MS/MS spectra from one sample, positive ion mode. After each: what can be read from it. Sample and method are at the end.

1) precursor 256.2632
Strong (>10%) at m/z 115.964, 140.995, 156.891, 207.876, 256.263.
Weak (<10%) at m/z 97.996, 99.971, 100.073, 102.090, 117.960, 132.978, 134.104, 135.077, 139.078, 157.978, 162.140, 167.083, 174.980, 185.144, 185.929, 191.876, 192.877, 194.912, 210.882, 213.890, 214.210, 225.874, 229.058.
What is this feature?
Best ion formula, uncertain: C16H34NO+. This scan alone may not settle the call. Retention time: 8.0 min.

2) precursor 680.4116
Strong (>10%) at m/z 109.101 [C8H13+], 155.107 [C9H15O2+], 184.073 [C5H15NO4P+], 242.139 [C12H20NO4+], 341.306 [C21H41O3+], 495.404 [C30H55O5+], 496.405.
Weak (<10%) at m/z 105.069 [C8H9+], 124.127, 126.005, 155.017, 173.118 [C9H17O3+], 175.009, 185.076, 186.077, 229.144 [C12H21O4+], 249.258, 267.273, 298.164, 335.708, 339.185, 354.299 [C21H40NO3+], 396.140 [C15H27NO9P+], 421.268, 497.408, 520.432, 677.464, 678.472.
What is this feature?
Tentatively the lipid PS 27:1;O (C33H62NO11P, [M+H]+). Retention time: 8.1 min.

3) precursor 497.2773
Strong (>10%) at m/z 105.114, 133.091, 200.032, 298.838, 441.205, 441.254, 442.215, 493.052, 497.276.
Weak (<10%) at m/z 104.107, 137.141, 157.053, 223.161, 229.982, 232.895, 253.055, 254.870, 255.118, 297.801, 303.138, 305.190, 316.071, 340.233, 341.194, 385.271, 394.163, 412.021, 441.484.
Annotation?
Best ion formula, uncertain: C28H43NaO4P+. Another ion of the same compound would help confirm this. Retention time: 8.2 min.

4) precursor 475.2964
Strong (>10%) at m/z 251.047, 252.048, 307.108 [C16H20O4P+], 308.111, 363.171 [C20H28O4P+], 364.175.
Weak (<10%) at m/z 136.072, 147.122, 148.116, 190.791, 194.055, 207.202, 214.126, 239.942, 250.881, 251.106, 303.138, 305.225, 308.076, 322.001, 337.214, 347.342, 360.127, 361.982, 365.177, 397.330, 419.235 [C24H36O4P+ (loss of C4H8)], 431.318.
What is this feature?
Ion C28H44O4P+, likely [M+H]+ of C28H43O4P; structure open. Likely class: Organic phosphoric acids and derivatives. Retention time: 8.2 min.
Chance of each structure for C28H43O4P [M+H]+: bis(2,4-ditert-butylphenyl) hydrogen phosphate, CC(C)(C)c1ccc(OP(=O)(O)Oc2ccc(C(C)(C)C)cc2C(C)(C)C)c(C(C)(C)C)c1, p=30%; bis(2,6-ditert-butylphenyl) hydrogen phosphate, CC(C)(C)c1cccc(C(C)(C)C)c1OP(=O)(O)Oc1c(C(C)(C)C)cccc1C(C)(C)C, p=7%; CC(C)(C)CC(C)(C)c1ccc(OP(=O)(O)Oc2ccc(C(C)(C)CC(C)(C)C)cc2)cc1, p=4%; bis(3,5-ditert-butylphenyl) hydrogen phosphate, CC(C)(C)c1cc(OP(=O)(O)Oc2cc(C(C)(C)C)cc(C(C)(C)C)c2)cc(C(C)(C)C)c1, p=3%; not listed, p=56%

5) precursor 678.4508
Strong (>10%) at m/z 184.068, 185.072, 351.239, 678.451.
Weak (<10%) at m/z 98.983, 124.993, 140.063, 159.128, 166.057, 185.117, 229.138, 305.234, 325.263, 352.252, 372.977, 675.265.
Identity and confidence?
Best ion formula, uncertain: C38H65NO7P+. This scan alone may not settle the call. Much of the strong signal is not assigned to this ion. Retention time: 8.4 min.

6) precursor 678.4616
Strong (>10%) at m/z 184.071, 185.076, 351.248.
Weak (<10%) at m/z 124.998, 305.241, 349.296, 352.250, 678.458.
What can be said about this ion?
Best ion formula, uncertain: C35H69NO9P+. Retention time: 8.4 min.

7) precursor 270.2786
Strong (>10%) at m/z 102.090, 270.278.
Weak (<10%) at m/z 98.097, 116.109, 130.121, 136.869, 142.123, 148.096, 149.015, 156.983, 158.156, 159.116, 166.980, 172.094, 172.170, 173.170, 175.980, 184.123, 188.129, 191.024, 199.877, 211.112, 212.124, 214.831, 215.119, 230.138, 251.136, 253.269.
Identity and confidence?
Best ion formula, uncertain: C17H36NO+. Retention time: 8.4 min.

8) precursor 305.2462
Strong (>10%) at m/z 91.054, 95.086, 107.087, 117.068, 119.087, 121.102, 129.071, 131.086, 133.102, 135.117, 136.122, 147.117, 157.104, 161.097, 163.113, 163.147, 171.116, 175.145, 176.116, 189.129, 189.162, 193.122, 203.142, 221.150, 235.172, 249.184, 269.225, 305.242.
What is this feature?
Composition C20H33O2+; not identified further. Retention time: 8.6 min.

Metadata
Source: Homo sapiens
Instrument: maXis
This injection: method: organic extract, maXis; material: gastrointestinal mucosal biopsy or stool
Dataset: Human dataset
Keywords: Human, Gastrointestinal tract
Repository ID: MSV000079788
